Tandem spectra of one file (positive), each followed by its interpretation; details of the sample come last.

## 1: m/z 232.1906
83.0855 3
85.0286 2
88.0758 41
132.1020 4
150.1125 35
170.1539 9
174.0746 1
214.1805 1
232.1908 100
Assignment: Tentatively 2-[cyclohexyl-[2-(2-hydroxyethoxy)ethyl]amino]ethanol, OCCOCCN(CCO)C1CCCCC1 (C12H25NO3, [M+H]+). Elutes at 43 s.
Annotated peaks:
  232.1908 C12H26NO3+ (precursor)
  170.1539 C10H20NO+ (loss of C2H6O2)
  150.1125 C6H16NO3+ (loss of C6H10)
  132.1020 C6H14NO2+
  88.0758 C4H10NO+
  85.0286 C4H5O2+
  83.0855 C6H11+
Chance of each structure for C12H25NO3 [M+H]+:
  2-[cyclohexyl-[2-(2-hydroxyethoxy)ethyl]amino]ethanol, OCCOCCN(CCO)C1CCCCC1, p=52%
  not listed, p=48%

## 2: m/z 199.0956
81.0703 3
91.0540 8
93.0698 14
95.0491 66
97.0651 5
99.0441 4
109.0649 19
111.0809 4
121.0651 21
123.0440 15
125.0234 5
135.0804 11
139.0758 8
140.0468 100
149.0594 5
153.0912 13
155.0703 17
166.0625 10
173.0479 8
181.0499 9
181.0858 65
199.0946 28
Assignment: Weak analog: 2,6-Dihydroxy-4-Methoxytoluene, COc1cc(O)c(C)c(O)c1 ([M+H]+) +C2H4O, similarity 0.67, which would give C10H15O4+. Mass differences fit H2O to 181.0858, CH2O2 to 153.0912, CH2O2 + H2O to 135.0804. Low-mass fragments fit 155.0703 C8H11O3+, 153.0912 C9H13O2+, 139.0758 C8H11O2+, 135.0804 C9H11O+, 125.0234 C6H5O3+, 123.0440 C7H7O2+, 121.0651 C8H9O+, 109.0649 C7H9O+, 97.0651 C6H9O+, 95.0491 C6H7O+, 93.0698 C7H9+, 91.0540 C7H7+. Elutes at 56 s.

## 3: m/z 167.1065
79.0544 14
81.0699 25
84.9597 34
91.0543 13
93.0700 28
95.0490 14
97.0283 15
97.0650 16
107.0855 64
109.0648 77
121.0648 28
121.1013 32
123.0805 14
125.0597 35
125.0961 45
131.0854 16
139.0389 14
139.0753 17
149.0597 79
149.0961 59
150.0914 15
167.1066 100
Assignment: Ion formula C10H15O2+; adduct and structure open. Elutes at 58 s.
Annotated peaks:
  167.1066 C10H15O2+ (precursor)
  149.0961 C10H13O+ (loss of H2O)
  139.0753 C8H11O2+ (loss of C2H4)
  131.0854 C10H11+ (loss of 2 H2O)
  125.0961 C8H13O+ (loss of C2H2O)
  125.0597 C7H9O2+ (loss of C3H6)
  123.0805 C8H11O+ (loss of C2H4O)
  121.1013 C9H13+ (loss of CH2O2)
  121.0648 C8H9O+ (loss of C2H6O)
  109.0648 C7H9O+ (loss of C3H6O)
  107.0855 C8H11+ (loss of C2H4O2)
  97.0650 C6H9O+ (loss of C4H6O)
  97.0283 C5H5O2+ (loss of C5H10)
  95.0490 C6H7O+ (loss of C4H8O)
  93.0700 C7H9+ (loss of C3H6O2)
  91.0543 C7H7+ (loss of C3H8O2)
  81.0699 C6H9+ (loss of C4H6O2)
  79.0544 C6H7+ (loss of C4H8O2)

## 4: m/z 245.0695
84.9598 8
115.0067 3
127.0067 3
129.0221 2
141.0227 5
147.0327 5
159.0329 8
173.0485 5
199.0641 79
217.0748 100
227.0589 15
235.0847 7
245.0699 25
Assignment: Likely metal adduct ion. Elutes at 46 s.

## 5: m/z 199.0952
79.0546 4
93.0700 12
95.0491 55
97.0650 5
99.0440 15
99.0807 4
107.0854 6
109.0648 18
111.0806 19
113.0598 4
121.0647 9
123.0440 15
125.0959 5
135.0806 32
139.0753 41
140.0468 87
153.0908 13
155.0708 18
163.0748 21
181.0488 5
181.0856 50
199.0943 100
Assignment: Mass differences fit H2O to 181.0856, 2 H2O to 163.0748, CH2O2 to 153.0908, C2H4O2 to 139.0753. Low-mass fragments fit 155.0708 C8H11O3+, 139.0753 C8H11O2+, 135.0806 C9H11O+, 125.0959 C8H13O+, 123.0440 C7H7O2+, 121.0647 C8H9O+, 111.0806 C7H11O+, 109.0648 C7H9O+, 107.0854 C8H11+, 99.0440 C5H7O2+, 97.0650 C6H9O+, 95.0491 C6H7O+, 93.0700 C7H9+, 79.0546 C6H7+. Elutes at 39 s.

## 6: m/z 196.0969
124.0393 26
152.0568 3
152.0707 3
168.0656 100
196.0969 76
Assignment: Ion C10H14NO3+, likely [M]+ of C10H14NO3; structure open. Elutes at 26 s.
Annotated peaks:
  196.0969 C10H14NO3+ (precursor)
  168.0656 C8H10NO3+ (loss of C2H4)
  124.0393 C6H6NO2+ (loss of C4H8O)
Chance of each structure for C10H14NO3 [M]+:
  CCOC(=O)c1ccc[n+](CCO)c1 (in silico), p=17%
  CCOC(=O)c1cc[n+](CCO)cc1 (in silico), p=4%
  not listed, p=79%

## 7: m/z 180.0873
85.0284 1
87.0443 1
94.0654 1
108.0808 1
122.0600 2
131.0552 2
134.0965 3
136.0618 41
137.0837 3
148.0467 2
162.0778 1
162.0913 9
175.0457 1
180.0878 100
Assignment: Tentative composition C7H10N5O+. Elutes at 28 s.
Annotated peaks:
  180.0878 C7H10N5O+ (precursor)
  136.0618 C5H6N5+ (loss of C2H4O)
Chance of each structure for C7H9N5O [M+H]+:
  2-(6-aminopurin-9-yl)ethanol, Nc1ncnc2c1ncn2CCO, p=29%
  2-(6-imino-7H-purin-1-yl)ethanol, N=c1c2[nH]cnc2ncn1CCO, p=11%
  not listed, p=60%

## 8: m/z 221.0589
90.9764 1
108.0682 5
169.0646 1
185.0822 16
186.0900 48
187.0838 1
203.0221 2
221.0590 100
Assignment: Ion C10H10ClN4+, likely [M+H]+ of C10H9ClN4; structure open. Elutes at 48 s.
Annotated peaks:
  221.0590 C10H10ClN4+ (precursor)
  186.0900 C10H10N4+•
  185.0822 C10H9N4+ (loss of HCl)
  108.0682 C6H8N2+•
Chance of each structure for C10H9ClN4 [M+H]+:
  4-N-(6-chloropyridazin-3-yl)benzene-1,4-diamine, Nc1ccc(Nc2ccc(Cl)nn2)cc1, p=22%
  Nc1ccc(Nc2nccc(Cl)n2)cc1 (in silico), p=3%
  not listed, p=75%

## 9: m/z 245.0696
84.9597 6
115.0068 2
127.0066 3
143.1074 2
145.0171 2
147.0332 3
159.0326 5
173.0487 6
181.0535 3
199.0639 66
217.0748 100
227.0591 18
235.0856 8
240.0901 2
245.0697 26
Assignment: Likely metal adduct ion. Elutes at 56 s.

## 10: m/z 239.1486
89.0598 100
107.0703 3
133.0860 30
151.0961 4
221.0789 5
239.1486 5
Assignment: [M+H]+ of C10H22O6, probably pentaethylene glycol, OCCOCCOCCOCCOCCO. Likely class: Organooxygen compounds. Elutes at 46 s.
Annotated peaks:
  239.1486 C10H23O6+ (precursor)
  133.0860 C6H13O3+
  89.0598 C4H9O2+
Chance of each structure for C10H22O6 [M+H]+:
  pentaethylene glycol, OCCOCCOCCOCCOCCO, p=89%
  not listed, p=11%

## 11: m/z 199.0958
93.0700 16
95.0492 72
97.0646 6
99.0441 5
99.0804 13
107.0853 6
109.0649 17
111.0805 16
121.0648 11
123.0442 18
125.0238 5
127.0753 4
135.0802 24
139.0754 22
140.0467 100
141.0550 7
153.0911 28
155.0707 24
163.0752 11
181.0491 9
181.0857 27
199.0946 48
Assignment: Tentative composition C10H15O4+. A better scan would help confirm this. Elutes at 44 s.
Annotated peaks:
  199.0946 C10H15O4+ (precursor)
  181.0857 C10H13O3+ (loss of H2O)
  163.0752 C10H11O2+ (loss of 2 H2O)
  155.0707 C8H11O3+ (loss of C2H4O)
  153.0911 C9H13O2+ (loss of CH2O2)
  141.0550 C7H9O3+ (loss of C3H6O)
  140.0467 C7H8O3+•
  139.0754 C8H11O2+ (loss of C2H4O2)
  135.0802 C9H11O+ (loss of CH2O2 + H2O)
  127.0753 C7H11O2+ (loss of C3H4O2)
  125.0238 C6H5O3+ (loss of C4H10O)
  123.0442 C7H7O2+ (loss of C3H8O2)
  121.0648 C8H9O+ (loss of C2H6O3)
  111.0805 C7H11O+ (loss of C3H4O3)
  109.0649 C7H9O+ (loss of C3H6O3)
  107.0853 C8H11+ (loss of C2H4O4)
  99.0804 C6H11O+
  99.0441 C5H7O2+
  97.0646 C6H9O+
  95.0492 C6H7O+
  93.0700 C7H9+

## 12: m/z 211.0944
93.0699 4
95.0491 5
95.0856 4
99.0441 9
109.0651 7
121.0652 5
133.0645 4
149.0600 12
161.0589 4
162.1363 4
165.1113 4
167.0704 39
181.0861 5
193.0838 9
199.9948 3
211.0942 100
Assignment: Tentative composition C9H16NaO4+. A better scan would help confirm this. Elutes at 38 s.

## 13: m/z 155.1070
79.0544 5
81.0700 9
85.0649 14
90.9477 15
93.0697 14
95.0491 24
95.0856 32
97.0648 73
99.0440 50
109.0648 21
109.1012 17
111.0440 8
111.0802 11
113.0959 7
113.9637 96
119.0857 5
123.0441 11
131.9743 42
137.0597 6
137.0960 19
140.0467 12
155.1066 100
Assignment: Ion C9H15O2+, likely [M+H]+ of C9H14O2; structure open. Elutes at 48 s.
Annotated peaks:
  155.1066 C9H15O2+ (precursor)
  137.0960 C9H13O+ (loss of H2O)
  119.0857 C9H11+ (loss of 2 H2O)
  113.0959 C7H13O+ (loss of C2H2O)
  111.0802 C7H11O+ (loss of C2H4O)
  111.0440 C6H7O2+ (loss of C3H8)
  109.1012 C8H13+ (loss of CH2O2)
  109.0648 C7H9O+ (loss of C2H6O)
  99.0440 C5H7O2+ (loss of C4H8)
  97.0648 C6H9O+ (loss of C3H6O)
  95.0856 C7H11+ (loss of C2H4O2)
  95.0491 C6H7O+ (loss of C3H8O)
  93.0697 C7H9+ (loss of C2H6O2)
  85.0649 C5H9O+ (loss of C4H6O)
  81.0700 C6H9+ (loss of C3H6O2)
  79.0544 C6H7+ (loss of C3H8O2)

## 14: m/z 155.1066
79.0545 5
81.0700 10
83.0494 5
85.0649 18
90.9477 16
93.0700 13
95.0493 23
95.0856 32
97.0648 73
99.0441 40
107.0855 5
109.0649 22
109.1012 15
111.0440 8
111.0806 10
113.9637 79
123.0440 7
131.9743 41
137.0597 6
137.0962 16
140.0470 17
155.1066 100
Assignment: Ion C9H15O2+, likely [M+H]+ of C9H14O2; structure open. Elutes at 54 s.
Annotated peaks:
  155.1066 C9H15O2+ (precursor)
  137.0962 C9H13O+ (loss of H2O)
  111.0806 C7H11O+ (loss of C2H4O)
  111.0440 C6H7O2+ (loss of C3H8)
  109.1012 C8H13+ (loss of CH2O2)
  109.0649 C7H9O+ (loss of C2H6O)
  107.0855 C8H11+ (loss of CH4O2)
  99.0441 C5H7O2+ (loss of C4H8)
  97.0648 C6H9O+ (loss of C3H6O)
  95.0856 C7H11+ (loss of C2H4O2)
  95.0493 C6H7O+ (loss of C3H8O)
  93.0700 C7H9+ (loss of C2H6O2)
  85.0649 C5H9O+ (loss of C4H6O)
  83.0494 C5H7O+ (loss of C4H8O)
  81.0700 C6H9+ (loss of C3H6O2)
  79.0545 C6H7+ (loss of C3H8O2)

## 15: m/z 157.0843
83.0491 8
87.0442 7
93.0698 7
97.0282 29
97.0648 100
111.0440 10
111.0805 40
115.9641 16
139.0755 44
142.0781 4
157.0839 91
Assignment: Low-mass fragments fit 139.0755 C8H11O2+, 111.0805 C7H11O+, 111.0440 C6H7O2+, 97.0648 C6H9O+, 97.0282 C5H5O2+, 93.0698 C7H9+, 87.0442 C4H7O2+, 83.0491 C5H7O+. Elutes at 40 s.

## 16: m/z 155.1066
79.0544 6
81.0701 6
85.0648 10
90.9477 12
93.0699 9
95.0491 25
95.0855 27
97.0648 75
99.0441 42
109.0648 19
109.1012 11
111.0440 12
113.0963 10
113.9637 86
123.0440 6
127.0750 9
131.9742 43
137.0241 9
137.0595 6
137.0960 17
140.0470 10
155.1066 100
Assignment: Ion C9H15O2+, likely [M+H]+ of C9H14O2; structure open. Elutes at 42 s.
Annotated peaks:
  155.1066 C9H15O2+ (precursor)
  137.0960 C9H13O+ (loss of H2O)
  127.0750 C7H11O2+ (loss of C2H4)
  113.0963 C7H13O+ (loss of C2H2O)
  111.0440 C6H7O2+ (loss of C3H8)
  109.1012 C8H13+ (loss of CH2O2)
  109.0648 C7H9O+ (loss of C2H6O)
  99.0441 C5H7O2+ (loss of C4H8)
  97.0648 C6H9O+ (loss of C3H6O)
  95.0855 C7H11+ (loss of C2H4O2)
  95.0491 C6H7O+ (loss of C3H8O)
  93.0699 C7H9+ (loss of C2H6O2)
  85.0648 C5H9O+ (loss of C4H6O)
  81.0701 C6H9+ (loss of C3H6O2)
  79.0544 C6H7+ (loss of C3H8O2)

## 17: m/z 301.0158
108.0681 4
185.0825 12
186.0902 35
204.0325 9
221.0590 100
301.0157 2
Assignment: Formula candidates: C10H10ClN4O3S+, score 0.17. Mass differences fit SO3 to 221.0590. Elutes at 35 s.

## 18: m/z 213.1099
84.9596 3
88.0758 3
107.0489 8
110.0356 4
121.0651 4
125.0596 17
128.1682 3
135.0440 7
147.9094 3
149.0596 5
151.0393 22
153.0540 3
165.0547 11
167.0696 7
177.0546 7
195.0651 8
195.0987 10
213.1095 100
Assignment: Tentative composition C9H18NaO4+. The call may need more than this one scan. Elutes at 45 s.

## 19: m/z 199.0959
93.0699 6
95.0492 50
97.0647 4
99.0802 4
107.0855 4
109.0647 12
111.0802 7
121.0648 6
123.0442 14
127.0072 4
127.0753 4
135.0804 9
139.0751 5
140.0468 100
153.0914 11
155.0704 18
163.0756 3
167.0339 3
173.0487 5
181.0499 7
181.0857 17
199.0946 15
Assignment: Tentative composition C10H15O4+. A better scan would help confirm this. Elutes at 50 s.
Annotated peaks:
  199.0946 C10H15O4+ (precursor)
  181.0857 C10H13O3+ (loss of H2O)
  155.0704 C8H11O3+ (loss of C2H4O)
  153.0914 C9H13O2+ (loss of CH2O2)
  140.0468 C7H8O3+•
  139.0751 C8H11O2+ (loss of C2H4O2)
  135.0804 C9H11O+ (loss of CH2O2 + H2O)
  123.0442 C7H7O2+ (loss of C3H8O2)
  121.0648 C8H9O+ (loss of C2H6O3)
  111.0802 C7H11O+ (loss of C3H4O3)
  109.0647 C7H9O+ (loss of C3H6O3)
  107.0855 C8H11+ (loss of C2H4O4)
  97.0647 C6H9O+
  95.0492 C6H7O+
  93.0699 C7H9+

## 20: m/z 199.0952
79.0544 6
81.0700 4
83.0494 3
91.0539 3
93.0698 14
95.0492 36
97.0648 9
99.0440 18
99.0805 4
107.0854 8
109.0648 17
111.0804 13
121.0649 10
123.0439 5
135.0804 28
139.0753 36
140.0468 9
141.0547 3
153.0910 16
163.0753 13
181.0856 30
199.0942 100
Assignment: Mass differences fit H2O to 181.0856, 2 H2O to 163.0753, C2H4O2 to 139.0753. Low-mass fragments fit 153.0910 C9H13O2+, 141.0547 C7H9O3+, 139.0753 C8H11O2+, 135.0804 C9H11O+, 123.0439 C7H7O2+, 121.0649 C8H9O+, 111.0804 C7H11O+, 109.0648 C7H9O+, 107.0854 C8H11+, 99.0805 C6H11O+, 99.0440 C5H7O2+, 97.0648 C6H9O+, 95.0492 C6H7O+, 93.0698 C7H9+, 91.0539 C7H7+, 83.0494 C5H7O+, 81.0700 C6H9+, 79.0544 C6H7+. Elutes at 33 s.

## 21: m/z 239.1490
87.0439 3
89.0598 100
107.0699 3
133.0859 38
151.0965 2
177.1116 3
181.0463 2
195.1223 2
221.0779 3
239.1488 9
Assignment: [M+H]+ of C10H22O6, probably pentaethylene glycol, OCCOCCOCCOCCOCCO. Likely class: Organooxygen compounds. Elutes at 33 s.
Annotated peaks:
  239.1488 C10H23O6+ (precursor)
  133.0859 C6H13O3+
  89.0598 C4H9O2+
Chance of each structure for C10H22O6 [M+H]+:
  pentaethylene glycol, OCCOCCOCCOCCOCCO, p=90%
  not listed, p=10%

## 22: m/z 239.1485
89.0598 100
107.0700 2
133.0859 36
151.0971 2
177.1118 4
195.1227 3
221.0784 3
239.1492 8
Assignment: [M+H]+ of C10H22O6, probably pentaethylene glycol, OCCOCCOCCOCCOCCO. Likely class: Organooxygen compounds. Elutes at 52 s.
Annotated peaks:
  239.1492 C10H23O6+ (precursor)
  177.1118 C8H17O4+ (loss of C2H6O2)
  133.0859 C6H13O3+
  89.0598 C4H9O2+
Chance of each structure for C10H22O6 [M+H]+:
  pentaethylene glycol, OCCOCCOCCOCCOCCO, p=90%
  not listed, p=10%

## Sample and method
Study organism: Homo sapiens
Acquired on: Q Exactive
Setting: house
Extract: ethanol
Material: surface swab
Dataset: Homechem LCMS data
Repository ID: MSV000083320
